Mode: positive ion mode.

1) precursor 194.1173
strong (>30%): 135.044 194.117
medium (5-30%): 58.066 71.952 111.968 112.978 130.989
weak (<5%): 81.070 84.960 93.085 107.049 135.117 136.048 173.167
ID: Likely formula C11H16NO2 ([M]+, ion C11H16NO2+). Estimated probability 0.81. Eluted at 265 s.
Assigned peaks: 58.066 = C3H8N+ | 135.044 = C8H7O2+ | 194.117 = C11H16NO2+ (precursor)
Possible structures for C11H16NO2 [M]+ (probability): (4-carboxyphenyl)methyl-trimethylazanium, C[N+](C)(C)Cc1ccc(C(=O)O)cc1, p=0.48 | (3-carboxyphenyl)methyl-trimethylazanium, C[N+](C)(C)Cc1cccc(C(=O)O)c1, p=0.03 | other, p=0.49

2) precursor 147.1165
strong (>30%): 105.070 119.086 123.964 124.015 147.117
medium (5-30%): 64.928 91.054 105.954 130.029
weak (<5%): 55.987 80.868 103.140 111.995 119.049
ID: Best ion formula, uncertain: C11H15+. Some main peaks are unassigned, so the spectrum may be mixed. Eluted at 272 s.

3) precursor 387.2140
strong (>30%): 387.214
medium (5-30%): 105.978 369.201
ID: Ion formula C21H32NaO5+; adduct and structure open. A better scan would help confirm this. Eluted at 275 s.

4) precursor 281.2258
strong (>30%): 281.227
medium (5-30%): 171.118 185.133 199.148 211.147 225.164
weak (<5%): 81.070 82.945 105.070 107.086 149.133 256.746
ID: [M+H-2H2O]+ of C21H32O2; probably pregnenolone, CC(=O)C1CCC2C3CC=C4CC(O)CCC4(C)C3CCC12C or a near isomer. Likely class: Steroids and steroid derivatives. Estimated probability 0.84. Eluted at 277 s.
Assigned peaks: 81.070 = C6H9+ | 105.070 = C8H9+ | 107.086 = C8H11+ | 149.133 = C11H17+ | 185.133 = C14H17+ | 199.148 = C15H19+ | 211.147 = C16H19+ | 225.164 = C17H21+ | 281.227 = C21H29+ (precursor)
Possible structures for C21H32O2 [M+H-2H2O]+ (probability): pregnenolone, CC(=O)C1CCC2C3CC=C4CC(O)CCC4(C)C3CCC12C, p=0.36 | C=CC1(O)CCC2C3CC=C4CC(O)CCC4(C)C3CCC21C, p=0.03 | other, p=0.61

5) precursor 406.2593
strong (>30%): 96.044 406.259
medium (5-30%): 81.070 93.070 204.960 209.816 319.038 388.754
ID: Best ion formula, uncertain: C23H36NO5+. Estimated probability 0.71. Eluted at 283 s.
Assigned peaks: 81.070 = C6H9+ | 93.070 = C7H9+ | 96.044 = C5H6NO+ | 406.259 = C23H36NO5+ (precursor)
Possible structures for C23H35NO5 [M+H]+ (probability): CCON=C(C)C1CCC2(O)C3=CC(=O)C4CC(O)C(O)CC4(C)C3CCC12C, p=0.11 | other, p=0.89

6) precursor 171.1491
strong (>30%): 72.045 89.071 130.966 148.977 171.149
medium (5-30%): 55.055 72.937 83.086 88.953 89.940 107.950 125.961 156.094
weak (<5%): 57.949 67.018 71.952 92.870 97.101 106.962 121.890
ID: Best ion formula, uncertain: C9H19N2O+. Eluted at 283 s.

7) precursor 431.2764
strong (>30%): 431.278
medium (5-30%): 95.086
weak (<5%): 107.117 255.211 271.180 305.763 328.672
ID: Ion formula C24H40NaO5+; adduct and structure open. A better scan would help confirm this. Eluted at 285 s.

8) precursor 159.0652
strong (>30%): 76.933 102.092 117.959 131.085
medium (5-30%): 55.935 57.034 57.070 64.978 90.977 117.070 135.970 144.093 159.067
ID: Likely inorganic or metal-containing ion. A better scan would help confirm this. Estimated probability 0.78. Eluted at 285 s.

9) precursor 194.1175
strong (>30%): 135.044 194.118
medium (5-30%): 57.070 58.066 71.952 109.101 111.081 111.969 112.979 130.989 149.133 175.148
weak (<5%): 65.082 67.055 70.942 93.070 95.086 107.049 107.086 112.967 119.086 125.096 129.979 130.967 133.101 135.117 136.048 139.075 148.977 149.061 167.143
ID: Likely formula C11H16NO2 ([M]+, ion C11H16NO2+). Estimated probability 0.80. Eluted at 286 s.
Assigned peaks: 57.070 = C4H9+ | 58.066 = C3H8N+ | 93.070 = C7H9+ | 107.086 = C8H11+ | 109.101 = C8H13+ | 111.081 = C7H11O+ | 135.044 = C8H7O2+ | 194.118 = C11H16NO2+ (precursor)
Possible structures for C11H16NO2 [M]+ (probability): (4-carboxyphenyl)methyl-trimethylazanium, C[N+](C)(C)Cc1ccc(C(=O)O)cc1, p=0.46 | other, p=0.54

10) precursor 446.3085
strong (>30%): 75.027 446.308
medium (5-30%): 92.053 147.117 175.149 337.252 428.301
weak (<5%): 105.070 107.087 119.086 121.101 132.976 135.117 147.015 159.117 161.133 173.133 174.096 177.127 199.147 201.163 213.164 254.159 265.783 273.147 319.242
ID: Best ion formula, uncertain: C27H44NO2S+. Estimated probability 0.72. Eluted at 286 s.
Assigned peaks: 75.027 = C3H7S+ | 92.053 = C3H10NS+ | 147.117 = C11H15+ | 159.117 = C12H15+ | 161.133 = C12H17+ | 175.149 = C13H19+ | 319.242 = C24H31+ | 337.252 = C24H33O+ | 446.308 = C27H44NO2S+ (precursor)
Possible structures (probability): CSCCNC(=O)CCC(C)C1CCC2C3C(O)C(O)C4CC(O)CCC4(C)C3CCC12C as [M+H-2H2O]+, p=0.17 | CSCCNC(=O)CCC(C)C1CCC2C3C(O)CC4CC(=O)CCC4(C)C3CCC12C as [M+H-H2O]+ (in silico), p=0.06 | other, p=0.77

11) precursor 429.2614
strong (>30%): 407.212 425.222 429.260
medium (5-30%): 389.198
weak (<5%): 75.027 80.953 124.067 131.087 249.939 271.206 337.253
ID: Best ion formula, uncertain: C24H38NaO5+. A better scan would help confirm this. Eluted at 287 s.

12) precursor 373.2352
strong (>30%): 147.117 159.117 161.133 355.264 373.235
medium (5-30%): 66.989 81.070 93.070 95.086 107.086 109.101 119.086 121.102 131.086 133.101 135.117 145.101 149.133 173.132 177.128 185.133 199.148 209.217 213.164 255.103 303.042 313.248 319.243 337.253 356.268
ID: Best ion formula, uncertain: C21H34NaO4+. Estimated probability 0.50. Eluted at 288 s.
Assigned peaks: 81.070 = C6H9+ | 93.070 = C7H9+ | 95.086 = C7H11+ | 107.086 = C8H11+ | 109.101 = C8H13+ | 119.086 = C9H11+ | 121.102 = C9H13+ | 131.086 = C10H11+ | 133.101 = C10H13+ | 135.117 = C10H15+ | 145.101 = C11H13+ | 147.117 = C11H15+ | 149.133 = C11H17+ | 159.117 = C12H15+ | 161.133 = C12H17+ | 173.132 = C13H17+ | 177.128 = C12H17O+ | 185.133 = C14H17+ | 199.148 = C15H19+ | 213.164 = C16H21+ | 373.235 = C21H34NaO4+ (precursor)
Possible structures for C21H34O4 [M+Na]+ (probability): Tetrahydrocorticosterone, CC12CC(O)C3C(CCC4CC(O)CCC43C)C1CCC2C(=O)CO, p=0.38 | other, p=0.62

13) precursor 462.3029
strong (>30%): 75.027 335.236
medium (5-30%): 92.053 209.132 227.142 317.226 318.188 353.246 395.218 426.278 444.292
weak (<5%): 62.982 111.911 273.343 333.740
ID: [M+H-H2O]+ of C27H45NO4S; best candidate, uncertain: CSCCNC(=O)CCC(C)C1CCC2C3C(=O)CC4CC(O)CCC4(C)C3CC(O)C12C. Estimated probability 0.57. Eluted at 288 s.
Assigned peaks: 75.027 = C3H7S+ | 92.053 = C3H10NS+ | 209.132 = C16H17+ | 227.142 = C16H19O+ | 317.226 = C24H29+ | 318.188 = C19H28NOS+ | 335.236 = C24H31O+ | 353.246 = C24H33O2+ | 444.292 = C27H42NO2S+
Possible structures for C27H45NO4S [M+H-H2O]+ (probability): CSCCNC(=O)CCC(C)C1CCC2C3C(=O)CC4CC(O)CCC4(C)C3CC(O)C12C, p=0.57 | other, p=0.43

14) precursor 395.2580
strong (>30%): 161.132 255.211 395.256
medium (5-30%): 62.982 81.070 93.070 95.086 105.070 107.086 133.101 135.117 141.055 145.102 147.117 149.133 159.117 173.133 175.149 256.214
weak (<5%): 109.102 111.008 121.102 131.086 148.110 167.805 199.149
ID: Best ion formula, uncertain: C26H35O3+. Another ion of the same compound would help confirm this. Estimated probability 0.86. Eluted at 290 s.
Assigned peaks: 81.070 = C6H9+ | 93.070 = C7H9+ | 95.086 = C7H11+ | 105.070 = C8H9+ | 107.086 = C8H11+ | 109.102 = C8H13+ | 111.008 = C5H3O3+ | 121.102 = C9H13+ | 131.086 = C10H11+ | 133.101 = C10H13+ | 135.117 = C10H15+ | 141.055 = C7H9O3+ | 145.102 = C11H13+ | 147.117 = C11H15+ | 149.133 = C11H17+ | 159.117 = C12H15+ | 161.132 = C12H17+ | 173.133 = C13H17+ | 175.149 = C13H19+ | 255.211 = C19H27+ | 395.256 = C26H35O3+ (precursor)

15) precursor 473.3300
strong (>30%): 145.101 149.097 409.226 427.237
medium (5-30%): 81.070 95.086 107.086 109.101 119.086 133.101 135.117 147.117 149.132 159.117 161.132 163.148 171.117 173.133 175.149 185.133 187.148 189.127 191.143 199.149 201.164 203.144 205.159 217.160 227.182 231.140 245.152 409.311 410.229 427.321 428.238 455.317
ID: Small ions: 173.133 C13H17+, 171.117 C13H15+, 163.148 C12H19+, 161.132 C12H17+, 159.117 C12H15+, 149.132 C11H17+, 149.097 C10H13O+, 147.117 C11H15+, 145.101 C11H13+, 135.117 C10H15+, 133.101 C10H13+, 119.086 C9H11+, 109.101 C8H13+, 107.086 C8H11+, 95.086 C7H11+, 81.070 C6H9+. Formula: undetermined. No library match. Eluted at 292 s.

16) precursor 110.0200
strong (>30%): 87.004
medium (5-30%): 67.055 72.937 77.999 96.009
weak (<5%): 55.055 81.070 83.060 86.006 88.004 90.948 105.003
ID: Probably not a sample metabolite as such: magnesium adduct ion, MgC2H4N3O+. A better scan would help confirm this. Estimated probability 0.90. Eluted at 296 s.

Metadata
Organism: Rattus norvegicus
Mass spectrometer: Q Exactive
Preparation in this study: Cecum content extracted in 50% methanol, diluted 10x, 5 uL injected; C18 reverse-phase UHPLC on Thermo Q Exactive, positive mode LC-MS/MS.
Setting: site MI
Extract: 50% MeOH
Method: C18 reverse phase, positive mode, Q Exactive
Material: cecum
Study: CMI - SEED - Cecum Metabolomics
Accession: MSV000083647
